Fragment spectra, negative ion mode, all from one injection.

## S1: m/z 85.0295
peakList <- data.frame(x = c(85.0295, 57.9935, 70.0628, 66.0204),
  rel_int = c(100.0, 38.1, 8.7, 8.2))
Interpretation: Tentative composition C4H5O2-. The spectrum may be mixed. RT 437 s. Collision energy 33.

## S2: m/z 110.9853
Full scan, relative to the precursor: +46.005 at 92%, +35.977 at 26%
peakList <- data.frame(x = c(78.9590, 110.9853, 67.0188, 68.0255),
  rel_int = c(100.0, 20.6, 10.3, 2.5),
  label = c("O3P- metaphosphate", "precursor", NA, NA))
Interpretation: [M-H]- of CH5O4P, probably Methyl dihydrogen phosphate, COP(=O)(O)O. Likely class: Organic phosphoric acids and derivatives. (p = 0.79). RT 438 s. Collision energy 33.
Chance of each structure for CH5O4P [M-H]-: 0.79 Methyl dihydrogen phosphate, COP(=O)(O)O; 0.21 not listed

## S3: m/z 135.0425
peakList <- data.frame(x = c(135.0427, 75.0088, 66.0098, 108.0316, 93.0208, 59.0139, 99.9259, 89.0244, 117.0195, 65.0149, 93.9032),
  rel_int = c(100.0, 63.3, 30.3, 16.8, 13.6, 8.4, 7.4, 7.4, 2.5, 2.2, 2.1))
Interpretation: C4H3N6-; most likely C4H4N6 as [M-H]-. No structure assigned. The spectrum may be mixed. RT 440 s. Collision energy 33.

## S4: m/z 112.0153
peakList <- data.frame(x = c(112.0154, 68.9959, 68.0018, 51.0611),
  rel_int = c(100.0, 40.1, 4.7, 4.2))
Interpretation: Ion formula C3H2N3O2-; adduct and structure open. The spectrum may be mixed. RT 441 s. Collision energy 33.

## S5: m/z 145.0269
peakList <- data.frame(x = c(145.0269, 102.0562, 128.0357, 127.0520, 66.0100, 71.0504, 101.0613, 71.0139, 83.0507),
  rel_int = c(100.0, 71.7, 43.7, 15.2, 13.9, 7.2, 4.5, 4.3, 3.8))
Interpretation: Low-mass fragments fit 71.0139 C3H3O2-. The spectrum may be mixed. RT 443 s. Collision energy 33.

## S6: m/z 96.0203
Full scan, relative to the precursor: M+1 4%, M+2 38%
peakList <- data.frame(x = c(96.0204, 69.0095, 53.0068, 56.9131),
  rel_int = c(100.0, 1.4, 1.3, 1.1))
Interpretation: C3H2N3O-; most likely C3H3N3O as [M-H]-. No structure assigned. RT 451 s. Collision energy 33.

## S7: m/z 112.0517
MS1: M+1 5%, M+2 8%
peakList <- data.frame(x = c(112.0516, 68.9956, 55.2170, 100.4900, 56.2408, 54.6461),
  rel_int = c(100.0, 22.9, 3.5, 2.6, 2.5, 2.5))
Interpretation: Tentative composition C4H6N3O-. A better scan would help confirm this. RT 453 s. Collision energy 33.

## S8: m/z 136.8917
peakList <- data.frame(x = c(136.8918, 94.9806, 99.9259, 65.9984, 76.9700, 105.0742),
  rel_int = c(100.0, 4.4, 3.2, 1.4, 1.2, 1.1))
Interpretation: Reads as inorganic or metal-containing ion. (p = 0.65). RT 474 s. Collision energy 33.

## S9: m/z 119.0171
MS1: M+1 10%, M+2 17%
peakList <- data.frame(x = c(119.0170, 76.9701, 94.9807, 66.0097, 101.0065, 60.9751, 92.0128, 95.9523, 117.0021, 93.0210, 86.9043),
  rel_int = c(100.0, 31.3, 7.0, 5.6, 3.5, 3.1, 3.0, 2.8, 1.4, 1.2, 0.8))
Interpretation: Reads as inorganic or metal-containing ion. (p = 0.80). RT 474 s. Collision energy 33.

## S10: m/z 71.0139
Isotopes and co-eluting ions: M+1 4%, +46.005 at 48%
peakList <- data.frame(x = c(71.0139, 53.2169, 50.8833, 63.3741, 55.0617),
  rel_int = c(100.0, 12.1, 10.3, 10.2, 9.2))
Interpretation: Ion formula C3H3O2-; adduct and structure open. Possibly formed in the source. RT 497 s. Collision energy 33.

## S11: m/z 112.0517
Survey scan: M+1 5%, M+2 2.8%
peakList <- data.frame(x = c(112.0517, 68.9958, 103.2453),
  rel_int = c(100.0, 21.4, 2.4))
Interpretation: Ion formula C4H6N3O-; adduct and structure open. A better scan would help confirm this. RT 555 s. Collision energy 33.

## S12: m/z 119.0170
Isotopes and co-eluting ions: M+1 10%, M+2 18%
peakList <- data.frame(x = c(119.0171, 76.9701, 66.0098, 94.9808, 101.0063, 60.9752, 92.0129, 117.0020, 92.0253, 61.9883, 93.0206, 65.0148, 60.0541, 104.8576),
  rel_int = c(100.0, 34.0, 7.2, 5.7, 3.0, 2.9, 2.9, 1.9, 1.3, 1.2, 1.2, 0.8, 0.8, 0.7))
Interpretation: Reads as inorganic or metal-containing ion. (p = 0.80). RT 561 s. Collision energy 33.

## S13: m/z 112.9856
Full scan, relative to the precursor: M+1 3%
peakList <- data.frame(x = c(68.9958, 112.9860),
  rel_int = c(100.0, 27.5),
  label = c("CF3- loss of CO2", "precursor"))
Interpretation: [M-H]- of C2HF3O2; best candidate, uncertain: Trifluoroacetic acid, O=C(O)C(F)(F)F. Likely class: Carboxylic acids and derivatives. (p = 0.57). RT 566 s. Collision energy 33.
Chance of each structure for C2HF3O2 [M-H]-: 0.57 Trifluoroacetic acid, O=C(O)C(F)(F)F; 0.43 not listed

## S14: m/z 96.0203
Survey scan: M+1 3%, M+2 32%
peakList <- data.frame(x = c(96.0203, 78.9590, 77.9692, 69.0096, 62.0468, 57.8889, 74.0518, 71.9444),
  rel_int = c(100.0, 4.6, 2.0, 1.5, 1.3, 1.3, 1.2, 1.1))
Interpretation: Losses from the precursor: HCN to 69.0096. Low-mass fragments fit 69.0096 C2HN2O-. RT 606 s. Collision energy 33.

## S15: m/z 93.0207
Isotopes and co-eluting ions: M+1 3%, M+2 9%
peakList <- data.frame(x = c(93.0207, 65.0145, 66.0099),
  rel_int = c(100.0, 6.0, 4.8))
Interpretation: C3HN4-; most likely C3H2N4 as [M-H]-. No structure assigned. RT 645 s. Collision energy 33.

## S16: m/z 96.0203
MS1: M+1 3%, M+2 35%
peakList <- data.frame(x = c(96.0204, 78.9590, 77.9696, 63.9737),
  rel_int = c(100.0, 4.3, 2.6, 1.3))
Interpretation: Reads as inorganic or metal-containing ion. A better scan would help confirm this. (p = 0.78). RT 685 s. Collision energy 33.

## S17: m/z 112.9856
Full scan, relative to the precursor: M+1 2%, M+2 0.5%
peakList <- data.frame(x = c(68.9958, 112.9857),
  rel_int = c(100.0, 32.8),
  label = c("CF3- loss of CO2", "precursor"))
Interpretation: [M-H]- of C2HF3O2, probably Trifluoroacetic acid, O=C(O)C(F)(F)F. Likely class: Carboxylic acids and derivatives. A better scan would help confirm this. (p = 0.77). RT 696 s. Collision energy 33.
Chance of each structure for C2HF3O2 [M-H]-: 0.77 Trifluoroacetic acid, O=C(O)C(F)(F)F; 0.23 not listed

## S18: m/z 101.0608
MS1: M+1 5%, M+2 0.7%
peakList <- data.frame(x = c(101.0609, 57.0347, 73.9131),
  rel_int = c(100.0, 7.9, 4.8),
  label = c("precursor", "C3H5O- loss of C2H4O", NA))
Interpretation: C5H9O2-; most likely C5H10O2 as [M-H]-. No structure assigned. A better scan would help confirm this. (p = 0.73). RT 704 s. Collision energy 33.

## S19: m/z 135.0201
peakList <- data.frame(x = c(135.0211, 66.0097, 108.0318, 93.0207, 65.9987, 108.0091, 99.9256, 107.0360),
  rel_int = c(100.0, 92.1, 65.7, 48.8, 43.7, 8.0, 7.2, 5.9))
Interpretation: Tentative composition C6H3N2O2-. The spectrum may be mixed. RT 736 s. Collision energy 33.

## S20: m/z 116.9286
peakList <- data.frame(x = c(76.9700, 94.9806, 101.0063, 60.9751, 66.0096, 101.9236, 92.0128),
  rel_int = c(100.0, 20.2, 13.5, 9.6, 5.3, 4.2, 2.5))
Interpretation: Reads as inorganic or metal-containing ion. (p = 0.80). RT 759 s. Collision energy 33.

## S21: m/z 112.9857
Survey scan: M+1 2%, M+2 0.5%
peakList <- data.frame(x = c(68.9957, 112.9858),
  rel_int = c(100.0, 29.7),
  label = c("CF3- loss of CO2", "precursor"))
Interpretation: Tentatively Trifluoroacetic acid, O=C(O)C(F)(F)F or a related isomer (C2HF3O2, [M-H]-). Likely class: Carboxylic acids and derivatives. (p = 0.52). RT 764 s. Collision energy 33.
Chance of each structure for C2HF3O2 [M-H]-: 0.48 Trifluoroacetic acid, O=C(O)C(F)(F)F; 0.52 not listed

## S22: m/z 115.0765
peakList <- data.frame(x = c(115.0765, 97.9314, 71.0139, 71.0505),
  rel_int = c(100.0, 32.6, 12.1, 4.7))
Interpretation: C6H11O2-; most likely C6H12O2 as [M-H]-. No structure assigned. The spectrum may be mixed. RT 778 s. Collision energy 33.

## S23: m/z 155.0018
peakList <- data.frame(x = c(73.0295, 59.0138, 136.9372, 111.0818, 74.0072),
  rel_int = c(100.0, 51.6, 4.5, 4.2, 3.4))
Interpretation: Formula candidates: C3H7O5S- (74% of fragment height). If right, neutral C3H8O5S, [M-H]-. Under C3H7O5S-: main product ions: 73.0295 C3H5O2-, 59.0138 C2H3O2-. The spectrum may be mixed. RT 782 s. Collision energy 33.

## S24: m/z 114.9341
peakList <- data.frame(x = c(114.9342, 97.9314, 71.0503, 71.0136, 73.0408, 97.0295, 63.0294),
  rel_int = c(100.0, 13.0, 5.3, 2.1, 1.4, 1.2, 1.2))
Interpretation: No confident match or formula. RT 793 s. Collision energy 33.

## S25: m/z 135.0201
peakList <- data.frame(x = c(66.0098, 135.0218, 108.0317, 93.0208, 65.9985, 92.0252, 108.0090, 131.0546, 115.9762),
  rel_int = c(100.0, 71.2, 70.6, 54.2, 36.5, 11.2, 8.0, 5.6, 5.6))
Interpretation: Tentative composition C6H3N2O2-. The spectrum may be mixed. RT 794 s. Collision energy 33.

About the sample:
Acquired on: Thermo Orbitrap Exploris 120
Run type: pooled QC
Run details: material: Colon; chromatography: HILIC; ACQUITY UPLC BEH Amide (150 x 2.1 mm, 1.7 μm)
Data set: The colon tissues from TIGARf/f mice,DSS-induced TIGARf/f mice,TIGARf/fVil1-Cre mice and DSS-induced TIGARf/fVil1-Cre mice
